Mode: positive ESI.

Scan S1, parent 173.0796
(50.014, 25.7) / (51.023, 66.8) <C4H3+> / (63.021, 12.0) / (64.032, 12.0) / (65.037, 38.9) <C5H5+> / (77.038, 100.0) <C6H5+ loss of C2H8O4> / (89.039, 10.4) <C7H5+ loss of CH8O4> / (91.052, 14.0) / (103.051, 20.8) / (115.051, 14.1)
Ion C8H13O4+, likely [M+H]+ of C8H12O4; structure open. This scan alone may not settle the call. Estimated probability 0.71. Elutes at 1.4 min.

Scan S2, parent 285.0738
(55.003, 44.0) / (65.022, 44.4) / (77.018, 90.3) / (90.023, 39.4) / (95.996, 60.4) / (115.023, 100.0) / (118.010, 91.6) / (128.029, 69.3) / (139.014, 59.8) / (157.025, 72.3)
Composition C16H13O5+; not identified further. This scan alone may not settle the call. Much of the strong signal is not assigned to this ion. Elutes at 1.6 min.

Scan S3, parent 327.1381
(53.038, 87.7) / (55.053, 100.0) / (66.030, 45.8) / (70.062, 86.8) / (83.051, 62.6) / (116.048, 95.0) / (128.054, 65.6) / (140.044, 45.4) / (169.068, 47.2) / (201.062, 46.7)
Fragments with one fitting formula: 140.044 C5H6N3O2+, 55.053 C4H7+. Formula: undetermined. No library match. Elutes at 1.7 min.

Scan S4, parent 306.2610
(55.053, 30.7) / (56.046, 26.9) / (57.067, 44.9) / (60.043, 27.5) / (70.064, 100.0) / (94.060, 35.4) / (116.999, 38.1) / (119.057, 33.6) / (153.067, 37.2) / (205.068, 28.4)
Tentative composition C16H36NO4+. This scan alone may not settle the call. Elutes at 1.5 min.

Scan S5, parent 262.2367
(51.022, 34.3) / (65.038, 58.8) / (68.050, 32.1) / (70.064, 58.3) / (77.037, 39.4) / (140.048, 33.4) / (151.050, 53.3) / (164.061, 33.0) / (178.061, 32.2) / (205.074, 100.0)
Composition C14H32NO3+; not identified further. This scan alone may not settle the call. Much of the strong signal is not assigned to this ion. Elutes at 1.4 min.

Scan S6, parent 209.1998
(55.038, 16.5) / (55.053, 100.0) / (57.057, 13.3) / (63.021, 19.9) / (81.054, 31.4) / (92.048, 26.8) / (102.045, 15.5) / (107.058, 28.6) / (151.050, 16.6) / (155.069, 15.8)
Composition C13H25N2+; not identified further. This scan alone may not settle the call. Much of the strong signal is not assigned to this ion. Elutes at 1.6 min.

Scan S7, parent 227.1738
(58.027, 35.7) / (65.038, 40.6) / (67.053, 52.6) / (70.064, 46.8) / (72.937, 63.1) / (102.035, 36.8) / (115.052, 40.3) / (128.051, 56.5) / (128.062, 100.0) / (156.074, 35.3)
Tentative composition C12H23N2O2+. This scan alone may not settle the call. Much of the strong signal is not assigned to this ion. Elutes at 1.5 min.

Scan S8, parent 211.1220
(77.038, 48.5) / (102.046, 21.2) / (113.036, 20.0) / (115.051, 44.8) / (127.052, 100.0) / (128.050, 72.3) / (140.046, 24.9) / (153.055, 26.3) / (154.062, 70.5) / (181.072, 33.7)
Tentative composition C14H15N2+. This scan alone may not settle the call. Much of the strong signal is not assigned to this ion. Elutes at 1.4 min.

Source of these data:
Source: Antarctic bacteria
Mass spectrometer: Agilent QTOF
Medium: IMA
Project: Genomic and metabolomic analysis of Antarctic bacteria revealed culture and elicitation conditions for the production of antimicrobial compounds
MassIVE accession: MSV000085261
